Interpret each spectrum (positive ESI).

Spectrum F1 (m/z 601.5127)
93.069:22[C7H9+] 95.085:82[C7H11+] 97.101:22[C7H13+] 107.085:21[C8H11+] 109.100:51[C8H13+] 111.116:11[C8H15+] 121.100:42[C9H13+] 123.116:28[C9H15+] 133.100:12[C10H13+] 135.116:36[C10H15+] 137.131:14[C10H17+] 149.131:17[C11H17+] 161.131:9[C12H17+] 163.147:11[C12H19+] 247.240:11[C18H31+] 263.235:19[C18H31O+] 265.250:21[C18H33O+] 601.514:100[precursor]
ID: Likely formula C39H70O5 ([M+H-H2O]+, ion C39H69O4+). (p = 0.83). Observed at 45.3 min.

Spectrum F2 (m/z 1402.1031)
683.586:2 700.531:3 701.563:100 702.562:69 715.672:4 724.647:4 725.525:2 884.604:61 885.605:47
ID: Tentative composition C78H155N4O12P2+. This ion alone may not settle the call. Much of the strong signal is not assigned to this ion. Observed at 45.2 min.

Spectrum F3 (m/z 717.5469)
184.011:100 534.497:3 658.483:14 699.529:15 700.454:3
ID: Ranked ion formulas (unconfirmed): C39H78N2O7P+ (50% of fragment height). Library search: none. Observed at 45.3 min.

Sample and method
Sample origin: Mus musculus
Study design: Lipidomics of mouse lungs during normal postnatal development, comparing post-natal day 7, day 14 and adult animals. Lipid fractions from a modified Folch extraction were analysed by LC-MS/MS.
Run details: method: LC-MS/MS lipidomics, HSS T3 column, Velos Orbitrap, positive mode; strain: C57BL/6J; material: lung
Data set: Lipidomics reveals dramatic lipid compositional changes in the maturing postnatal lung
Tags: lipidomics, metabolomics, lung, development, proteomics
